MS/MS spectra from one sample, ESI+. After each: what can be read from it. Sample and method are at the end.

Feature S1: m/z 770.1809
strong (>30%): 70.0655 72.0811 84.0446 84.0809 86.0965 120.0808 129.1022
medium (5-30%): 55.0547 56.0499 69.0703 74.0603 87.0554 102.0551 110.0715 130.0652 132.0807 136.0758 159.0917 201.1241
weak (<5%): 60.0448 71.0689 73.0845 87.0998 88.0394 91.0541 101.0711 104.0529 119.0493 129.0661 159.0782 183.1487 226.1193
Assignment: By mass alone: 159.0917 C10H11N2+, 136.0758 C8H10NO+, 132.0807 C9H10N+, 130.0652 C9H8N+, 129.1022 C6H13N2O+, 120.0808 C8H10N+, 110.0715 C5H8N3+, 102.0551 C4H8NO2+, 87.0554 C3H7N2O+, 86.0965 C5H12N+, 84.0809 C5H10N+, 84.0446 C4H6NO+, 74.0603 C3H8NO+, 72.0811 C4H10N+, 70.0655 C4H8N+, 69.0703 C5H9+, 56.0499 C3H6N+, 55.0547 C4H7+. Commonly read as 159.0917 (tryptophan immonium), 136.0758 (tyrosine immonium), 120.0808 (phenylalanine immonium), though other structures fit. RT = 4.7 min

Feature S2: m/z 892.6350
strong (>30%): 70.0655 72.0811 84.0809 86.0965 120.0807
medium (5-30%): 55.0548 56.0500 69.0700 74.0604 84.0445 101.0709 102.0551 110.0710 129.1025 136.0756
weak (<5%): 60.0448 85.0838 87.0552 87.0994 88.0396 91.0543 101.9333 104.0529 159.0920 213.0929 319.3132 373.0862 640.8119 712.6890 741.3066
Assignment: By mass alone: 136.0756 C8H10NO+, 129.1025 C6H13N2O+, 120.0807 C8H10N+, 110.0710 C5H8N3+, 102.0551 C4H8NO2+, 101.0709 C4H9N2O+, 86.0965 C5H12N+, 84.0809 C5H10N+, 84.0445 C4H6NO+, 74.0604 C3H8NO+, 72.0811 C4H10N+, 70.0655 C4H8N+, 69.0700 C5H9+, 56.0500 C3H6N+, 55.0548 C4H7+. Commonly read as 136.0756 (tyrosine immonium), 120.0807 (phenylalanine immonium), 86.0965 (leucine or isoleucine immonium), though other structures fit. RT = 5.2 min

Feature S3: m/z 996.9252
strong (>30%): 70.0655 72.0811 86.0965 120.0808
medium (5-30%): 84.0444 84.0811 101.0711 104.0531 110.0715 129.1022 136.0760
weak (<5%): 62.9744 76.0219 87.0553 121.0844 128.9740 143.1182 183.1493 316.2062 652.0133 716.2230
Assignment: By mass alone: 136.0760 C8H10NO+, 129.1022 C6H13N2O+, 120.0808 C8H10N+, 110.0715 C5H8N3+, 101.0711 C4H9N2O+, 86.0965 C5H12N+, 84.0811 C5H10N+, 84.0444 C4H6NO+, 72.0811 C4H10N+, 70.0655 C4H8N+. Commonly read as 136.0760 (tyrosine immonium), 120.0808 (phenylalanine immonium), 110.0715 (histidine immonium), though other structures fit. RT = 5.6 min

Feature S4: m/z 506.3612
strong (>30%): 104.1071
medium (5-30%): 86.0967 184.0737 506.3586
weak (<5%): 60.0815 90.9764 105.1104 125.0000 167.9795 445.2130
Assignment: Likely the lipid LPC O-18:2 (C26H52NO6P, [M+H]+). (p = 0.78). RT = 6.2 min.
Annotated peaks: 86.0967 = C5H12N+; 104.1071 = C5H14NO+; 184.0737 = C5H15NO4P+; 506.3586 = C26H53NO6P+ (precursor)
